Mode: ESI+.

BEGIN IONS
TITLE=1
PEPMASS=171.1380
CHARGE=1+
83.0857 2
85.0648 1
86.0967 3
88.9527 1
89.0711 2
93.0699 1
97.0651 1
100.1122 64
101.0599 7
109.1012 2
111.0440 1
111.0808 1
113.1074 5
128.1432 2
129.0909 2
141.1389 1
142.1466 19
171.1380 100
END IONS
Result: Likely formula C10H18O2 ([M+H]+, ion C10H19O2+). Elutes at 8.5 min.

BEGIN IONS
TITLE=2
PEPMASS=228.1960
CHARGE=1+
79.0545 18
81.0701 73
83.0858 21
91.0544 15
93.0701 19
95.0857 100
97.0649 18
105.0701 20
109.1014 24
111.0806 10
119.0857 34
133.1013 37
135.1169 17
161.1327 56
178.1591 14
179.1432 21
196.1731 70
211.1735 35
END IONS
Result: By mass alone: 111.0806 C7H11O+, 109.1014 C8H13+, 97.0649 C6H9O+, 95.0857 C7H11+, 83.0858 C6H11+, 81.0701 C6H9+. Elutes at 8.4 min.

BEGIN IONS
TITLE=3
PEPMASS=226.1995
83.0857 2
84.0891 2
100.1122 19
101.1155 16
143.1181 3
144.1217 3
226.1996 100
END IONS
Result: [M+H]+ of C13H24N2O: Dicyclohexylurea, O=C(NC1CCCCC1)NC1CCCCC1. Class: Organic carbonic acids and derivatives. The selected precursor is its M+1 isotope peak. Estimated probability 0.91. Elutes at 8.4 min.

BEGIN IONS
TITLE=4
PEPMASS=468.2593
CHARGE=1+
95.0858 36 C7H11+
107.0857 45 C8H11+
109.0653 33 C7H9O+
119.0858 36 C9H11+
123.0804 34 C8H11O+
161.0957 30 C11H13O+
203.1063 37 C13H15O2+
229.1826 100 C16H23N+•
231.1381 35 C15H19O2+
256.2066 59 C18H26N+
295.1687 31
341.1747 43 C21H25O4+ loss of C3H13NO4
355.1913 34 C22H27O4+ loss of C2H11NO4
373.2019 44 C22H29O5+ loss of C2H9NO3
401.1982 43
415.2120 36 C24H31O6+ loss of 2 H2O + NH3
419.2081 32 C23H31O7+ loss of CH7NO
433.2285 53
END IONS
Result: Ion formula probably C24H38NO8+. Estimated probability 0.78. Elutes at 8.5 min.

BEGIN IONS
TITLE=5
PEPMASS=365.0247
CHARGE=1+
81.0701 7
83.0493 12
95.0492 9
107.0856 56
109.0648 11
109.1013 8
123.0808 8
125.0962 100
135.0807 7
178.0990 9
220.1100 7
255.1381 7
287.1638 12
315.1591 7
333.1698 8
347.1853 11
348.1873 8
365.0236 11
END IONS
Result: By mass alone: 135.0807 C9H11O+, 125.0962 C8H13O+, 123.0808 C8H11O+, 109.1013 C8H13+, 109.0648 C7H9O+, 107.0856 C8H11+, 95.0492 C6H7O+, 83.0493 C5H7O+, 81.0701 C6H9+. Candidate ion formulas, none certain: C14H14BrN4O3+ (64% of fragment height). Elutes at 8.6 min.

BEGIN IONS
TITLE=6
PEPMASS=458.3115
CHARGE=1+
81.0700 27 C6H9+
93.0700 22 C7H9+
95.0857 39 C7H11+
105.0701 35 C8H9+
107.0492 27 C7H7O+
109.0651 34 C7H9O+
121.0649 22 C8H9O+
123.0806 77 C8H11O+
133.1012 23 C10H13+
135.0806 22 C9H11O+
151.0756 100 C9H11O2+
161.0961 23 C11H13O+
179.1067 27 C11H15O2+
183.1018 37 C10H15O3+
221.1171 29 C13H17O3+
245.1537 26 C16H21O2+
277.1810 25
395.2472 27
END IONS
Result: Ion formula probably C24H44NO7+. Estimated probability 0.52. Elutes at 8.6 min.

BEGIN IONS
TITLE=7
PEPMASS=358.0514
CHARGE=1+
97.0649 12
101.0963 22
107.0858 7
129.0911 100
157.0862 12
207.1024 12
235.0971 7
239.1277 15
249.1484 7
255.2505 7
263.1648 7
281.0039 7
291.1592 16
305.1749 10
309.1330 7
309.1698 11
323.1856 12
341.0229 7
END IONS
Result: By mass alone: 157.0862 C8H13O3+, 129.0911 C7H13O2+, 107.0858 C8H11+, 101.0963 C6H13O+, 97.0649 C6H9O+. Candidate ion formulas, none certain: C15H17ClNO5S+ (47% of fragment height); C14H17NO6PS+ (47% of fragment height). Elutes at 8.7 min.

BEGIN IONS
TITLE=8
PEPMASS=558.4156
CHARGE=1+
81.0700 4 C6H9+
83.0495 6 C5H7O+
95.0493 6 C6H7O+
107.0856 5 C8H11+
109.0648 5 C7H9O+
119.0857 5 C9H11+
121.0649 5 C8H9O+
123.0806 5 C8H11O+
133.1015 4 C10H13+
149.0961 4 C10H13O+
157.1016 5 C12H13+
165.0910 5 C10H13O2+
167.1070 4 C10H15O2+
230.2482 21 C14H32NO+
231.2518 11
313.1651 4
505.2435 4
558.4160 100 C34H56NO5+ precursor
END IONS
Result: Ion formula probably C34H56NO5+. Estimated probability 0.54. Elutes at 8.8 min.

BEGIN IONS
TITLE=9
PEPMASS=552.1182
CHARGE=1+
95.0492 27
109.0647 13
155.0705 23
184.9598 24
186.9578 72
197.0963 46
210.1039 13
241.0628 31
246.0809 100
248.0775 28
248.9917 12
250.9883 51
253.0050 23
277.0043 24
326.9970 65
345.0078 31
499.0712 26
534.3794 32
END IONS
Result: By mass alone: 155.0705 C8H11O3+, 109.0647 C7H9O+, 95.0492 C6H7O+. Elutes at 8.6 min.

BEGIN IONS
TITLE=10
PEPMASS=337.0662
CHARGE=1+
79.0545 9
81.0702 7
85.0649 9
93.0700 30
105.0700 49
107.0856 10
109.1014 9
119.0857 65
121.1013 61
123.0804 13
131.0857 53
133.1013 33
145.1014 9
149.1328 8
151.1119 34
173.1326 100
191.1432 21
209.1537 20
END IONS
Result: By mass alone: 133.1013 C10H13+, 131.0857 C10H11+, 123.0804 C8H11O+, 121.1013 C9H13+, 119.0857 C9H11+, 109.1014 C8H13+, 107.0856 C8H11+, 105.0700 C8H9+, 93.0700 C7H9+, 85.0649 C5H9O+, 81.0702 C6H9+, 79.0545 C6H7+. Candidate ion formulas, none certain: C14H18BrN4O+ (91% of fragment height); C17H18ClO3S+ (91% of fragment height). Elutes at 8.7 min.

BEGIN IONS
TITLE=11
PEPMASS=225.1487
83.0857 4 C6H11+ loss of C7H10O3
95.0857 3 C7H11+ loss of C6H10O3
100.1121 27
107.0856 4 C8H11+ loss of C5H10O3
109.0650 3 C7H9O+ loss of C6H12O2
121.1010 3 C9H13+ loss of C4H8O3
123.0806 3 C8H11O+ loss of C5H10O2
133.1014 3 C10H13+ loss of C3H8O3
143.1181 5
147.1169 3 C11H15+ loss of C2H6O3
149.0963 3 C10H13O+ loss of C3H8O2
151.0755 3 C9H11O2+ loss of C4H10O
151.1118 3 C10H15O+ loss of C3H6O2
165.0911 5 C10H13O2+ loss of C3H8O
165.1273 4 C11H17O+ loss of C2H4O2
193.1224 5 C12H17O2+ loss of CH4O
207.1379 4 C13H19O2+ loss of H2O
225.1487 100 C13H21O3+ precursor
END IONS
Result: Likely formula C13H20O3 ([M+H]+, ion C13H21O3+). Estimated probability 0.78. Elutes at 8.5 min.

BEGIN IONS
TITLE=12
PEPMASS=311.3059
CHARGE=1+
81.0700 7 C6H9+
85.0650 7 C5H9O+
101.0598 10
109.1013 11 C8H13+
128.1435 7 C8H18N+ loss of C11H21NO
129.0544 12
140.1435 62 C9H18N+ loss of C10H21NO
142.1595 8 C9H20N+ loss of C10H19NO
172.1697 38 C10H22NO+ loss of C9H17N
173.0964 6
191.1067 8
209.1173 7
213.1963 17 C12H25N2O+ loss of C7H14
233.1534 8
237.1082 7
261.1489 9
279.1594 10
311.3058 100 C19H39N2O+ precursor
END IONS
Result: Likely formula C19H38N2O ([M+H]+, ion C19H39N2O+). This scan alone may not settle the call. Estimated probability 0.78. Elutes at 8.8 min.

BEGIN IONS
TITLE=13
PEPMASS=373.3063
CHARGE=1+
81.0701 3
93.0699 2
95.0857 5 C7H11+
98.0602 1
98.0966 2
99.0805 3
107.0856 2
109.1013 1
119.0855 1
123.0804 4 C8H11O+
135.1169 3
140.1071 21 C8H14NO+
141.0914 4 C8H13O2+
158.1178 97 C8H16NO2+
174.1361 2
176.1283 38 C8H18NO3+ loss of C12H23NO
310.2381 17 C18H32NO3+ loss of C2H9NO
328.2486 100 C18H34NO4+ loss of C2H7N
END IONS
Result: Ion formula probably C20H41N2O4+. Estimated probability 0.71. Elutes at 8.8 min.

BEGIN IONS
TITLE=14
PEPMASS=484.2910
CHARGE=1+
95.0492 11 C6H7O+
95.0857 14 C7H11+
101.0598 100 C5H9O2+
107.0857 15 C8H11+
109.1011 14 C8H13+
119.0860 16 C9H11+
123.0805 17 C8H11O+
135.0802 13 C9H11O+
145.1012 11 C11H13+
173.0962 11 C12H13O+
177.0910 11 C11H13O2+
203.1068 15 C13H15O2+
269.1538 11
395.2234 17
413.2337 42 C25H33O5+ loss of H9NO3
431.2455 42
435.2025 13
449.2591 29
END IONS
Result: Likely formula C25H38O8 ([M+NH4]+, ion C25H42NO8+). Estimated probability 0.87. Elutes at 8.7 min.

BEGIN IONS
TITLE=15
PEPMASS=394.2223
107.0856 14 C8H11+
119.0857 14 C9H11+
135.0806 12 C9H11O+
140.0377 100
271.1695 22 C18H23O2+ loss of C3H9NO4
281.1539 22 C19H21O2+ loss of C2H11NO4
285.1854 15 C19H25O2+ loss of C2H7NO4
299.1642 38 C19H23O3+ loss of C2H9NO3
313.1802 26 C20H25O3+ loss of CH7NO3
317.1776 22
327.1605 24 C20H23O4+ loss of CH9NO2
331.1901 45 C20H27O4+ loss of CH5NO2
345.1698 41 C20H25O5+ loss of CH7NO
349.2020 18 C20H29O5+ loss of CH3NO
359.1855 52 C21H27O5+ loss of H2O + NH3
359.2233 18
377.1579 14
377.1974 59 C21H29O6+ loss of NH3
END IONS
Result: Likely formula C21H28O6 ([M+NH4]+, ion C21H32NO6+). Estimated probability 0.94. Elutes at 8.7 min.

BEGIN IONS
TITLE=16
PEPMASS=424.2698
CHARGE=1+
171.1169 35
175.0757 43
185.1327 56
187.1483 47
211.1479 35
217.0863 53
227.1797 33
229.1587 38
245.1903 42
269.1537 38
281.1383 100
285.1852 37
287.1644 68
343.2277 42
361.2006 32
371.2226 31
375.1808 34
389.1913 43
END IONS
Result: By mass alone: 171.1169 C13H15+. Candidate ion formulas, none certain: C23H38NO6+ (66% of fragment height). Elutes at 8.7 min.

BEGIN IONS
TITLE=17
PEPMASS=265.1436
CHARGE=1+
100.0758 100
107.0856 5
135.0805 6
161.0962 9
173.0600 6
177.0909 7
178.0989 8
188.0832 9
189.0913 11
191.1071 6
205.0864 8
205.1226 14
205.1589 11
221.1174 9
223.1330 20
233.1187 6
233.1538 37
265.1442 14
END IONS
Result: The ion is C15H21O4+. Elutes at 8.7 min.

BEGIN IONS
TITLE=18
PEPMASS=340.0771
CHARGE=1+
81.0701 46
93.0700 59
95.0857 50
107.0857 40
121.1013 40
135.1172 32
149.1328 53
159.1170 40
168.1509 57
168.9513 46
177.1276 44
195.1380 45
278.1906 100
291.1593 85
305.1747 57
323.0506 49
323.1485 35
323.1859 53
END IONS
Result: Mass differences fit NH3 to 323.0506. By mass alone: 135.1172 C10H15+, 121.1013 C9H13+, 107.0857 C8H11+, 95.0857 C7H11+, 93.0700 C7H9+, 81.0701 C6H9+. Elutes at 8.5 min.

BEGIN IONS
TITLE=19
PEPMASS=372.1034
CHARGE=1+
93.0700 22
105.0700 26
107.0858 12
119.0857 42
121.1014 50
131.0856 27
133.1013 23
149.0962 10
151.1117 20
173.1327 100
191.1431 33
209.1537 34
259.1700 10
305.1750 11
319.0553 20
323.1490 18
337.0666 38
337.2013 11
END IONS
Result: Mass differences fit H2O + NH3 to 337.0666. By mass alone: 151.1117 C10H15O+, 149.0962 C10H13O+, 133.1013 C10H13+, 131.0856 C10H11+, 121.1014 C9H13+, 119.0857 C9H11+, 107.0858 C8H11+, 105.0700 C8H9+, 93.0700 C7H9+. Candidate ion formulas, none certain: C10H24NNaO10P+ (79% of fragment height). Elutes at 8.7 min.

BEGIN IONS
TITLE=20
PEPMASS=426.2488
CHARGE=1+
97.0649 77 C6H9O+
101.0600 46 C5H9O2+
133.1013 48 C10H13+
271.1355 50
281.0038 71
299.1638 100 C19H23O3+ loss of C3H13NO4
313.1802 59 C20H25O3+ loss of C2H11NO4
327.1590 68 C20H23O4+ loss of C2H13NO3
331.1542 68 C19H23O5+ loss of C3H13NO2
331.1910 49 C20H27O4+ loss of C2H9NO3
341.1744 49 C21H25O4+ loss of CH11NO3
359.1860 92 C21H27O5+ loss of CH9NO2
373.2013 53 C22H29O5+ loss of 2 H2O + NH3
377.1556 78
377.2012 62
391.1662 51
391.2170 69
409.1813 63
END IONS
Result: Ion formula probably C22H36NO7+. Estimated probability 0.81. Elutes at 8.5 min.
Candidates for C22H32O7 [M+NH4]+, with the chance of each: Nigakilactone F, COC1=CC(C)C2CC3OC(=O)CC4C(C)(O)C(OC)C(O)C(C2(C)C1=O)C34C: 13%; COC(=O)C=C1CCC2C(C(=O)C(O)C3C2(C)CCC(O)C3(C)C(=O)OC)C1C: 6%; COC1=CC(C)C2CC3OC(=O)CC4(O)C(C)C(OC)C(O)C(C2(C)C1=O)C34C: 3%; none of these: 78%

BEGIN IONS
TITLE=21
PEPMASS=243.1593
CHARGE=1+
81.0701 13 C6H9+ loss of C7H14O4
91.0543 8 C7H7+ loss of C6H16O4
93.0700 3
95.0856 4
97.0650 4
105.0700 11 C8H9+ loss of C5H14O4
107.0856 5 C8H11+ loss of C5H12O4
119.0857 11 C9H11+ loss of C4H12O4
121.1013 8 C9H13+ loss of C4H10O4
123.1169 12 C9H15+ loss of C4H8O4
133.1013 6 C10H13+ loss of C3H10O4
147.1169 73 C11H15+ loss of C2H8O4
157.1015 12 C12H13+ loss of CH10O4
165.1276 33 C11H17O+ loss of C2H6O3
175.1119 18 C12H15O+ loss of CH8O3
193.1226 12 C12H17O2+ loss of CH6O2
211.1330 14 C12H19O3+ loss of CH4O
229.1438 100 C12H21O4+ loss of CH2
END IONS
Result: Tentatively the lipid FA 12:2;O2 methyl ester (C13H22O4, [M+H]+). Estimated probability 0.55. Elutes at 8.8 min.

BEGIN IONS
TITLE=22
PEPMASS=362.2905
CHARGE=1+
81.0701 20 C6H9+
93.0700 18 C7H9+
95.0857 16 C7H11+
97.1013 18 C7H13+
107.0857 19 C8H11+
109.1014 67 C8H13+
119.0856 15 C9H11+
125.0963 27 C8H13O+
135.1170 14 C10H15+
137.0961 12 C9H13O+
149.1326 19 C11H17+
155.1069 100 C9H15O2+
173.1175 92 C9H17O3+ loss of C10H23NO2
187.1331 90 C10H19O3+ loss of C9H21NO2
195.1385 19 C12H19O2+ loss of C7H21NO3
203.1276 30 C10H19O4+ loss of C9H21NO
277.2165 50 C18H29O2+ loss of CH11NO3
309.2430 21 C19H33O3+ loss of 2 H2O + NH3
END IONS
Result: Likely formula C19H36O5 ([M+NH4]+, ion C19H40NO5+). Class: Fatty Acyls. Estimated probability 0.95. Elutes at 8.9 min.

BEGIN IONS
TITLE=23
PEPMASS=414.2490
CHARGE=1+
107.0857 24 C8H11+
135.0807 30 C9H11O+
152.0832 54 C9H12O2+•
167.0705 100 C9H11O3+
177.0906 26 C11H13O2+
181.0866 55 C10H13O3+
181.1225 81 C11H17O2+
195.1018 87 C11H15O3+
241.1058 53
287.1642 34 C18H23O3+ loss of C3H13NO4
301.1797 28 C19H25O3+ loss of C2H11NO4
305.1388 27
319.1533 26
319.1909 29 C19H27O4+ loss of C2H9NO3
347.1860 46 C20H27O5+ loss of CH9NO2
365.0266 24
365.1554 24
365.2001 33
END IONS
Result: Ion formula probably C21H36NO7+. Estimated probability 0.59. Elutes at 8.7 min.

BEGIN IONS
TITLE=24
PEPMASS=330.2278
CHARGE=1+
111.0442 52 C6H7O2+
115.0755 32 C6H11O2+
117.0547 43 C5H9O3+
142.1591 100
143.1626 59
153.1280 34 C10H17O+ loss of C7H15NO4
175.1127 33 C12H15O+ loss of C5H17NO4
188.1645 64 C10H22NO2+ loss of C7H10O3
189.1682 32
203.1077 37
221.1171 44
235.1333 57 C14H19O3+ loss of C3H13NO2
249.1110 38
253.1439 49 C14H21O4+ loss of C3H11NO
263.1284 46
281.1378 83
295.1537 39
298.2013 39 C16H28NO4+ loss of CH4O
END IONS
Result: Ion formula probably C17H32NO5+. Estimated probability 0.81. Elutes at 8.6 min.

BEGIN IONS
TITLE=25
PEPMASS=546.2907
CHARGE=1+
83.0494 5 C5H7O+
104.1070 2
111.0440 2
153.0550 4 C8H9O3+
181.0497 11 C9H9O4+
184.0733 3
191.1067 7 C12H15O2+
195.1384 2
209.1174 42 C12H17O3+
219.0864 8 C9H15O6+
219.1028 3
237.1124 100 C13H17O4+
265.1804 4
293.1751 40 C17H25O4+
355.1764 2
411.2392 5 C22H35O7+ loss of C4H9NO4
455.1930 3
511.2544 33 C26H39O10+ loss of H2O + NH3
END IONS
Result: Ion formula probably C26H44NO11+. Estimated probability 0.55. Elutes at 8.6 min.

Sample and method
Source given for the study: Ocean Environmental Samples
Mass spectrometer: Q Exactive
Method: Q Exactive LC-MS
Dataset: 220420 PlumesBlooms EnvMetabOrbi
